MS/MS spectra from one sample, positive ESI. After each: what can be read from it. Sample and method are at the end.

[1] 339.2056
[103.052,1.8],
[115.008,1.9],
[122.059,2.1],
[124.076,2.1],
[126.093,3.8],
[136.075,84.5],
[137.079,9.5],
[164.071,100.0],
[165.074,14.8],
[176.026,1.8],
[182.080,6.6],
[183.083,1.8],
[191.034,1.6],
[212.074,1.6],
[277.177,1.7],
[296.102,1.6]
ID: C21H27N2O2+; most likely C21H26N2O2 as [M+H]+. No structure assigned. Estimated probability 0.72. Retention 114 s.
Fragment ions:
164.071: C9H10NO2+
136.075: C8H10NO+

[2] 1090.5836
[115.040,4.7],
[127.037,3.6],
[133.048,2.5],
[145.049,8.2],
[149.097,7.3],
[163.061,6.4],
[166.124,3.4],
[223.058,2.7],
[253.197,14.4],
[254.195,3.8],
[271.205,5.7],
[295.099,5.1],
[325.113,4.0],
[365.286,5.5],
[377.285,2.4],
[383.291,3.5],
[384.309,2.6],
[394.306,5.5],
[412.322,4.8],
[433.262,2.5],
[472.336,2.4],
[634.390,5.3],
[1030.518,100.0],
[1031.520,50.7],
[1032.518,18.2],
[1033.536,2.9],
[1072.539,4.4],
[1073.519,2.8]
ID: Ion formula probably C55H89NNaO19+. Estimated probability 0.56. Retention 137 s.
Fragment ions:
1032.518: C51H79NNaO19+ (C4H10 lost)
1031.520: C52H80NaO19+ (C3H9N lost)
253.197: C19H25+
163.061: C6H11O5+
149.097: C10H13O+
115.040: C5H7O3+

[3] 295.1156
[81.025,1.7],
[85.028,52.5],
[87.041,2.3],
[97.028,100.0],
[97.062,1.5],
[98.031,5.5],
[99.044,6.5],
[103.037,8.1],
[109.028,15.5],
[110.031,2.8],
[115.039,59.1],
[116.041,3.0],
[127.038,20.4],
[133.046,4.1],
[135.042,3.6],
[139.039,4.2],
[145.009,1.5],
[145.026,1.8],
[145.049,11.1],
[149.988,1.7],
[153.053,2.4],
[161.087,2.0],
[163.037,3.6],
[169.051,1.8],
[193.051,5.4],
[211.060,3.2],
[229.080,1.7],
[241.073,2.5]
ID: Ion formula probably C10H19N2O8+. Estimated probability 0.73. Retention 143 s.
Fragment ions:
145.049: C6H9O4+
139.039: C7H7O3+
127.038: C6H7O3+
115.039: C5H7O3+
109.028: C6H5O2+
99.044: C5H7O2+
97.028: C5H5O2+
85.028: C4H5O2+
Possible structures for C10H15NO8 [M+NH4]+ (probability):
O=C1CCC(=O)N1OC1OC(CO)C(O)C(O)C1O 0.40
N#CC(CC(=O)O)OC1OC(CO)C(O)C(O)C1O (in silico) 0.05
other 0.55

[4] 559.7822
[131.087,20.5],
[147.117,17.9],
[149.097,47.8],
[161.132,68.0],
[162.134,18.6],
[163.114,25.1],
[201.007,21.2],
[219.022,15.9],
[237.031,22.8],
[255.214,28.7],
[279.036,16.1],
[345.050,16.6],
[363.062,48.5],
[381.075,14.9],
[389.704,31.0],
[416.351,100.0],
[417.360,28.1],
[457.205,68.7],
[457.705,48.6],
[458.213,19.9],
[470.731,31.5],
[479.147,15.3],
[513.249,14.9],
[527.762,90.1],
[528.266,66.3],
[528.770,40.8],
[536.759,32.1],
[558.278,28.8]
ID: Ion formula probably C12H14Br3NNaO4S2+. Much of the strong signal is not assigned to this ion. Retention 145 s.

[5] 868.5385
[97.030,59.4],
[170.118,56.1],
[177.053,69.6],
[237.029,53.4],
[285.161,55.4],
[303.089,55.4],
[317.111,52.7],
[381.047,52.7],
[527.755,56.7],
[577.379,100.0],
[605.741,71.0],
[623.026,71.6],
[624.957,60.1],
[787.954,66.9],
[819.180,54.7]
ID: Ion formula probably C46H78NO14+. A better scan would help confirm this. Estimated probability 0.65. Retention 146 s.
Fragment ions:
577.379: C33H53O8+
381.047: C16H13O11+
285.161: C22H21+
177.053: C10H9O3+
170.118: C9H16NO2+
97.030: C5H5O2+

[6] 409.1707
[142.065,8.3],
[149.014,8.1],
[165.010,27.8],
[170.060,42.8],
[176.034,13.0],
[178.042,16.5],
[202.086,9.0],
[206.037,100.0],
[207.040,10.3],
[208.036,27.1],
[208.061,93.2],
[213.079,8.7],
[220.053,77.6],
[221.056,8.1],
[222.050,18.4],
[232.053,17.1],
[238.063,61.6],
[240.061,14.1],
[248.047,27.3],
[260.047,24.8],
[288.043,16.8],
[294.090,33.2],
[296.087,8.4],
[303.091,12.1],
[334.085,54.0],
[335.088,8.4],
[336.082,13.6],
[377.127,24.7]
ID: Likely metal adduct ion. Estimated probability 0.66. Retention 179 s.

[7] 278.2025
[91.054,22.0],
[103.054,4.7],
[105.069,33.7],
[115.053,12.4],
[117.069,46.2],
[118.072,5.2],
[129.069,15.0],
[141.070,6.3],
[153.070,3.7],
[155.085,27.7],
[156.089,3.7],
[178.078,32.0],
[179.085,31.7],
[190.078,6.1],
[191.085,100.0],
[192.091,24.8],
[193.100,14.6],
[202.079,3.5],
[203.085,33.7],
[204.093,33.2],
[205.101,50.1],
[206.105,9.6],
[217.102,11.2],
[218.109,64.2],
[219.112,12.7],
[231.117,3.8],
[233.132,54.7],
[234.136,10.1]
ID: Reads as calcium adduct ion (CaC12H32NO3+). Estimated probability 0.51. Retention 186 s.

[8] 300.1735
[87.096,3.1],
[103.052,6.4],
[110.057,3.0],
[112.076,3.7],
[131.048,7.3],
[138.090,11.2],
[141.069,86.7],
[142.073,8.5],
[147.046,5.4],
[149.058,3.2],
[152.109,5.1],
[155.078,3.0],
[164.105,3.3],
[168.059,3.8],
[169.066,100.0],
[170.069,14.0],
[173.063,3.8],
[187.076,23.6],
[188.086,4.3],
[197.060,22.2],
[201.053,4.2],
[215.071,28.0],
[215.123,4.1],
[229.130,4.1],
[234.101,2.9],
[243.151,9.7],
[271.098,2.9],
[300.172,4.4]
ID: Ion formula probably C20H23NNa+. This ion alone may not settle the call. Much of the strong signal is not assigned to this ion. Retention 196 s.

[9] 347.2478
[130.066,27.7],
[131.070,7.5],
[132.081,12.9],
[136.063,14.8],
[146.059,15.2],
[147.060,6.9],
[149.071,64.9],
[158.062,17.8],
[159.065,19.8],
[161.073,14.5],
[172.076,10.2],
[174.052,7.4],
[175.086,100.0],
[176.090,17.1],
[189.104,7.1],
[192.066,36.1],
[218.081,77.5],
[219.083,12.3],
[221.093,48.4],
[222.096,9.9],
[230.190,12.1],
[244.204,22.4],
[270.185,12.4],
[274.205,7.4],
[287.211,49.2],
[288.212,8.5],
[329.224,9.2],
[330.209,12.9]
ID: Reads as calcium adduct ion (CaC15H37N3O3+). Estimated probability 0.61. Retention 225 s.

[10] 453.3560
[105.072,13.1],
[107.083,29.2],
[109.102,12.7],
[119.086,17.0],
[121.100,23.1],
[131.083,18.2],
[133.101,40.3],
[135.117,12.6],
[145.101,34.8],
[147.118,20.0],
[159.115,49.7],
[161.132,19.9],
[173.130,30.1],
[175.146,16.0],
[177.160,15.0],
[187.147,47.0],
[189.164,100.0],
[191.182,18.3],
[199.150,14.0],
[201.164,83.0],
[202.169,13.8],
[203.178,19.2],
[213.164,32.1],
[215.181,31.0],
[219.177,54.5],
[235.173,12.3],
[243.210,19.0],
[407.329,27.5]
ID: Tentatively 5beta-cholestane-3alpha,7alpha,12alpha,24,26-pentol, CC(CO)C(O)CCC(C)C1CCC2C3C(O)CC4CC(O)CCC4(C)C3CC(O)C12C or a related isomer (C27H48O5, [M+H]+). Estimated probability 0.53. Retention 248 s.
Fragment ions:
243.210: C18H27+
219.177: C15H23O+
215.181: C16H23+
213.164: C16H21+
203.178: C15H23+
201.164: C15H21+
199.150: C15H19+
189.164: C14H21+
187.147: C14H19+
175.146: C13H19+
173.130: C13H17+
161.132: C12H17+
159.115: C12H15+
147.118: C11H15+
145.101: C11H13+
135.117: C10H15+
133.101: C10H13+
121.100: C9H13+
119.086: C9H11+
109.102: C8H13+

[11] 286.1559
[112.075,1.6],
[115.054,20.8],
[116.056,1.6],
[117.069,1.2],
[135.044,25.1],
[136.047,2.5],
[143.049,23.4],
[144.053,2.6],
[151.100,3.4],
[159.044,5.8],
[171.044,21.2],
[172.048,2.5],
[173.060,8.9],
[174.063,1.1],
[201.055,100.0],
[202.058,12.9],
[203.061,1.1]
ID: Ion formula probably C16H20N3O2+. Estimated probability 0.65. Retention 249 s.
Fragment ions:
173.060: C11H9O2+
171.044: C11H7O2+
159.044: C10H7O2+
143.049: C10H7O+
135.044: C8H7O2+
115.054: C9H7+

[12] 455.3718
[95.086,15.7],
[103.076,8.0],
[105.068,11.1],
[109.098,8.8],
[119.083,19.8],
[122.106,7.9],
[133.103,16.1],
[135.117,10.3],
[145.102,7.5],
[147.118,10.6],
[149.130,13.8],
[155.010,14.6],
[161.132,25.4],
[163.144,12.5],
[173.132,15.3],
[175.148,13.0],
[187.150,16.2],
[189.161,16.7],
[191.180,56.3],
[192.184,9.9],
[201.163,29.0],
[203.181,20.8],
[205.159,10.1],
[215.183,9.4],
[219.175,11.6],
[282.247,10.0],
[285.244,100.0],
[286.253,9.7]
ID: Ion formula probably C27H51O5+. Retention 272 s.
Fragment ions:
285.244: C17H33O3+
219.175: C15H23O+
205.159: C14H21O+
203.181: C15H23+
201.163: C15H21+
191.180: C14H23+
189.161: C14H21+
175.148: C13H19+
173.132: C13H17+
161.132: C12H17+
147.118: C11H15+
145.102: C11H13+
135.117: C10H15+
133.103: C10H13+
105.068: C8H9+
103.076: C5H11O2+
95.086: C7H11+

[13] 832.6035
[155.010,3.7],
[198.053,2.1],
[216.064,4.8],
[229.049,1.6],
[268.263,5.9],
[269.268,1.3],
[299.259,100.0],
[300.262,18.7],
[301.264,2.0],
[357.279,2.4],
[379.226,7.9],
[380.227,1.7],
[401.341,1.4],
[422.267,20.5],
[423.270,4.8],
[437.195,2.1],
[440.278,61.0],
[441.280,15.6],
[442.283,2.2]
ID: Ion formula probably C45H87NO10P+. Estimated probability 0.55. Retention 290 s.
Fragment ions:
299.259: C18H35O3+
268.263: C17H34NO+
Possible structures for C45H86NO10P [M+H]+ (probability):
CCCCCCCCC=CCCCCCCCCCCCCCC(=O)NC(COP(=O)(O)OCC(O)COC(=O)CCCCCCCCCCCCCC)C(=O)O 0.43
other 0.57

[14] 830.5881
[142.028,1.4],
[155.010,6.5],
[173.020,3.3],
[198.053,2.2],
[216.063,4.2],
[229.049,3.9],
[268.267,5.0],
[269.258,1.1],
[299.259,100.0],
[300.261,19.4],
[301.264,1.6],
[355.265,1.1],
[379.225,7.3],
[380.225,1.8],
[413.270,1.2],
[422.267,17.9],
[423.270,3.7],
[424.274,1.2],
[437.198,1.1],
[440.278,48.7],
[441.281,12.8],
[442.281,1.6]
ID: Ion formula probably C45H85NO10P+. Estimated probability 0.69. Retention 293 s.
Fragment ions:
299.259: C18H35O3+
155.010: C3H8O5P+
Possible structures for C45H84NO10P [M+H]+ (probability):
CCCCCC=CCC=CCCCCCCCCCCCCCC(=O)NC(COP(=O)(O)OCC(O)COC(=O)CCCCCCCCCCCCCC)C(=O)O 0.30
other 0.70

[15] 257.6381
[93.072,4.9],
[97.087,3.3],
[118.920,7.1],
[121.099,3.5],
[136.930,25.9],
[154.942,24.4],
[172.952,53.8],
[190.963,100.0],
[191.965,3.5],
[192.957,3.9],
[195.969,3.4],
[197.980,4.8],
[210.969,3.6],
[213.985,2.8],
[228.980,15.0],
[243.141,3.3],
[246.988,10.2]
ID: Likely inorganic or metal-containing ion. Estimated probability 0.80. Retention 300 s.

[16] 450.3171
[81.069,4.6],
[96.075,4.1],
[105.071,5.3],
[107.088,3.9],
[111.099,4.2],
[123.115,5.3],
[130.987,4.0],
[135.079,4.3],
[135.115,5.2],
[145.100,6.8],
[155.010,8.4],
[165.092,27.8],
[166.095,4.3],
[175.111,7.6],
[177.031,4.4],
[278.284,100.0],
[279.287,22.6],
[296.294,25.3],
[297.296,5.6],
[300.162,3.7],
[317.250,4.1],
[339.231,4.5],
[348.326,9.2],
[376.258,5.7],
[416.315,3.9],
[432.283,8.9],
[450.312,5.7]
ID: Tentatively Glycoursodeoxycholic acid, CC(CCC(=O)NCC(=O)O)C1CCC2C3C(O)CC4CC(O)CCC4(C)C3CCC12C or a related isomer (C26H43NO5, [M+H]+). A better scan would help confirm this. Estimated probability 0.54. Retention 331 s.
Fragment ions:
348.326: C23H42NO+
339.231: C23H31O2+
317.250: C21H33O2+
296.294: C19H38NO+
278.284: C19H36N+
175.111: C12H15O+
165.092: C10H13O2+
145.100: C11H13+
135.115: C10H15+
135.079: C9H11O+
123.115: C9H15+
105.071: C8H9+
81.069: C6H9+
Possible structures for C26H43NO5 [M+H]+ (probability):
Glycoursodeoxycholic acid, CC(CCC(=O)NCC(=O)O)C1CCC2C3C(O)CC4CC(O)CCC4(C)C3CCC12C 0.45
other 0.55

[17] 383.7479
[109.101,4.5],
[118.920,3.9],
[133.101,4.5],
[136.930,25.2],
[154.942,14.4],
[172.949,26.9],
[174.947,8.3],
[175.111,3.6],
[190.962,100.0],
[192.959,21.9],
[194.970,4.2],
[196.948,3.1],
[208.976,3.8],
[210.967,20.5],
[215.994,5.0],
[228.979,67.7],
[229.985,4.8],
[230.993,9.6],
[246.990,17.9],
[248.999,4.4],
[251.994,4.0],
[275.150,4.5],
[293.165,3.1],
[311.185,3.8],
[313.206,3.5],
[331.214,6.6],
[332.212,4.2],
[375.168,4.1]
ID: Likely inorganic or metal-containing ion. Estimated probability 0.80. Retention 335 s.

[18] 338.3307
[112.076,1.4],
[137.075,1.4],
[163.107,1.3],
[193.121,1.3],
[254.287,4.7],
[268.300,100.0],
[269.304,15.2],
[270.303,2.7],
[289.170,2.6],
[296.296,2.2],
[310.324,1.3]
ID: Ion formula probably C19H40N5+. Estimated probability 0.78. Retention 434 s.
Fragment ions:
254.287: C17H36N+ (C2H4N4 lost)

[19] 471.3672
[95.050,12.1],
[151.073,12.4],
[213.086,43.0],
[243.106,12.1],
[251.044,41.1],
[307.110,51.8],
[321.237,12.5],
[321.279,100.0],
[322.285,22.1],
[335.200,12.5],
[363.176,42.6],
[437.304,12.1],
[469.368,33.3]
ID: Ion formula probably C27H51O6+. A better scan would help confirm this. Retention 494 s.

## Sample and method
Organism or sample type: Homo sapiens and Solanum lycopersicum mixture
Instrument: maXis
Preparation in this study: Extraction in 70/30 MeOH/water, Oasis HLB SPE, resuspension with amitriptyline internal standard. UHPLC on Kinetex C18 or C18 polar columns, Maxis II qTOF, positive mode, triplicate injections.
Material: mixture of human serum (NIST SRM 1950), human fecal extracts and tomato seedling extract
Serum percent: 0
Extract: 70/30 methanol/water, SPE Oasis HLB
Project: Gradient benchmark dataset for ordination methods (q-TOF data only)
